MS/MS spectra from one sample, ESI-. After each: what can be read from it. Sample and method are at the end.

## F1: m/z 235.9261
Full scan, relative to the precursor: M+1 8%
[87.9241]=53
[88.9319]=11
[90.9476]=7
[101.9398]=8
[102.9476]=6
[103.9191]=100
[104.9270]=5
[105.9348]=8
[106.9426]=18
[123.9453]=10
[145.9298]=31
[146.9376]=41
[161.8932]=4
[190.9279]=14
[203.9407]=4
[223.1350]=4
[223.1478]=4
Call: Likely inorganic or metal-containing ion. RT 17.9 min. CE 30.

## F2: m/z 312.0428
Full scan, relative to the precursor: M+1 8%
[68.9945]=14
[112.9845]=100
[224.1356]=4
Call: Likely inorganic or metal-containing ion. RT 17.9 min. CE 30.

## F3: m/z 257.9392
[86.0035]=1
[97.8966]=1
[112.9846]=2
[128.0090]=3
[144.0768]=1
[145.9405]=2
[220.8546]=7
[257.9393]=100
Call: Likely inorganic or metal-containing ion. RT 17.9 min. CE 30.

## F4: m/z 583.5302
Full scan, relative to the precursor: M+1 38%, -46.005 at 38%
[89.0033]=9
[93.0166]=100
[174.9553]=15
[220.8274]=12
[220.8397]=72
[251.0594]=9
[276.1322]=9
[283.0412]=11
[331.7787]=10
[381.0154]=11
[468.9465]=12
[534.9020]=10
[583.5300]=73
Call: Tentative composition C36H71O5-. This ion alone may not settle the call. Some main peaks are unassigned, so the spectrum may be mixed. RT 17.9 min. CE 30.

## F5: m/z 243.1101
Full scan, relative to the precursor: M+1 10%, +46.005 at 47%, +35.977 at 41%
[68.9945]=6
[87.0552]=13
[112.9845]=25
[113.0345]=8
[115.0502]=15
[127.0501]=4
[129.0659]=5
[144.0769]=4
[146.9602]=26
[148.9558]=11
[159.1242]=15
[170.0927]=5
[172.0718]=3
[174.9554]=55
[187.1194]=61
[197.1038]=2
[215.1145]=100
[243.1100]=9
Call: Reads as magnesium adduct ion (MgC11H15N4O-). RT 17.9 min. CE 30.

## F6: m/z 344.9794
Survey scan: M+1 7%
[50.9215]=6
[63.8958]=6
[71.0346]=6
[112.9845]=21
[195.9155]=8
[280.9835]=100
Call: Likely inorganic or metal-containing ion. RT 17.9 min. CE 30.

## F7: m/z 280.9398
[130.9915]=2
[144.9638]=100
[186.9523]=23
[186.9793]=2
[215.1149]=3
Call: Likely inorganic or metal-containing ion. RT 17.9 min. CE 30.

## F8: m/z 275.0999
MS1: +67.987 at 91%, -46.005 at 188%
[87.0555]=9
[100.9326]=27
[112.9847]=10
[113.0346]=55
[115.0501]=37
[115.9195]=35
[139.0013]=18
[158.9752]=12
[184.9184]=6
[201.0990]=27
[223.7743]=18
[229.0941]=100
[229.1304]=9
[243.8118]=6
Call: Tentative composition C9H15N4O6-. RT 17.9 min. CE 30.
Peaks:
m/z 87.0555 C3H7N2O-
m/z 113.0346 C4H5N2O2-
m/z 139.0013 C4HN3O3-•
m/z 201.0990 C7H13N4O3- loss of C2H2O3
m/z 229.0941 C8H13N4O4- loss of CH2O2

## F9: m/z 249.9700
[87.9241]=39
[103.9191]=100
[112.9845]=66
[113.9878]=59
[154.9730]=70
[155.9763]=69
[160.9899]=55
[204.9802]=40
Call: Likely inorganic or metal-containing ion. The spectrum may be mixed. RT 17.9 min. CE 30.

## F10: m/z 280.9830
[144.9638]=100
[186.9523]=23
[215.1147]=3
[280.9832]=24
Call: Likely inorganic or metal-containing ion. The spectrum may be mixed. RT 17.9 min. CE 30.

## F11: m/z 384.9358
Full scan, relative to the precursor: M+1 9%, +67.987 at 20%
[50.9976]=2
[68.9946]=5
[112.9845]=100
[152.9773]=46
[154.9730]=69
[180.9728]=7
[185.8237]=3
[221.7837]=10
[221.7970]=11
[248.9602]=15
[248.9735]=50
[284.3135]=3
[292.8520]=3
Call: Likely inorganic or metal-containing ion. RT 17.9 min. CE 30.

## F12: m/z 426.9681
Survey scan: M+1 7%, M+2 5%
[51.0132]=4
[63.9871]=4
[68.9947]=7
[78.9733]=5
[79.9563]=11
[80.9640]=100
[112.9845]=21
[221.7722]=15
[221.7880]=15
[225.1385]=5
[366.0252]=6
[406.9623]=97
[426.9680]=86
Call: Likely inorganic or metal-containing ion. RT 17.9 min. CE 30.

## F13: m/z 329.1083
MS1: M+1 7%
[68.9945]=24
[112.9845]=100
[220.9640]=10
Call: C10H16F3N4O5-; most likely C8H16N4O3 as [M+CF3COO]-. No structure assigned. Likely class: Carboxylic acids and derivatives. This ion alone may not settle the call. RT 17.9 min. CE 30.
Peaks:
m/z 112.9845 C2F3O2-

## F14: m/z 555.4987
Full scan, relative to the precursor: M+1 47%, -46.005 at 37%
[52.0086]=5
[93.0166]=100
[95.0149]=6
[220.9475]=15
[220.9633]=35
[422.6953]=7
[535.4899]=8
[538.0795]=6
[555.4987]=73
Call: Tentative composition C34H67O5-. This ion alone may not settle the call. Some main peaks are unassigned, so the spectrum may be mixed. RT 17.9 min. CE 30.

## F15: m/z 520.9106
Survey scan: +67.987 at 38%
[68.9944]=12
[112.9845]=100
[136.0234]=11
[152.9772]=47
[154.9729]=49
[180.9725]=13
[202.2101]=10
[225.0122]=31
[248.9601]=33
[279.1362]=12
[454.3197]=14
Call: Likely inorganic or metal-containing ion. RT 17.9 min. CE 30.

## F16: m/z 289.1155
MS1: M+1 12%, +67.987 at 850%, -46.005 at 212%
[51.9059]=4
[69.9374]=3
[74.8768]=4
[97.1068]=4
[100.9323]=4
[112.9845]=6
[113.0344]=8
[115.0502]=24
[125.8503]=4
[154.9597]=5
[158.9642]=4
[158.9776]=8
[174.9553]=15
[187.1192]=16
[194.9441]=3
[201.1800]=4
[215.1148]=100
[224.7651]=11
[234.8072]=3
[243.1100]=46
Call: Precursor loses CH2O2 to 243.1100, C2H2O3 to 215.1148. Ranked ion formulas (unconfirmed): C10H17N4O6- (score 0.36, explains 34%). RT 17.9 min. CE 30.

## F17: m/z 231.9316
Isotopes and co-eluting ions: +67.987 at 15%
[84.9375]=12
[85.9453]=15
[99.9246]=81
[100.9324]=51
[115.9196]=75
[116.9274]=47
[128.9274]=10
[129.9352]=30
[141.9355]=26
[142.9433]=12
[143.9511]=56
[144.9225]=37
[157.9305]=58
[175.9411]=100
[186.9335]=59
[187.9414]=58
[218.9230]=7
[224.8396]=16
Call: Likely inorganic or metal-containing ion. RT 17.9 min. CE 30.

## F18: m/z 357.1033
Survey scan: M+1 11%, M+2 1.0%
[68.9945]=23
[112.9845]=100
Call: Tentative composition C11H18N4NaO8-. This ion alone may not settle the call. RT 17.9 min. CE 30.
Peaks:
m/z 112.9845 C2H2NaO4-

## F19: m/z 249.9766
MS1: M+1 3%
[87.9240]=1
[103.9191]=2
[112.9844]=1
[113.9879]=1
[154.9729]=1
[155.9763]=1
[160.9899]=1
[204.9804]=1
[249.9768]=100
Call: Likely inorganic or metal-containing ion. RT 17.9 min. CE 30.

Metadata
MS platform: Thermo Q Exactive HF-X Orbitrap
Study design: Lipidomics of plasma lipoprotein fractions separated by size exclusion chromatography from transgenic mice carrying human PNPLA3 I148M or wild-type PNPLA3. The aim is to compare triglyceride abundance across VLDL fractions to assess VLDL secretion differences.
Sample metadata: run type: pooled QC; method: reversed phase C30, polarity switching; sample source: Plasma VLDL Fraction; material: Blood (plasma); chromatography: Reversed phase; Thermo Accucore C30 (150 x 2.1 mm, 2.6 µm)
Study: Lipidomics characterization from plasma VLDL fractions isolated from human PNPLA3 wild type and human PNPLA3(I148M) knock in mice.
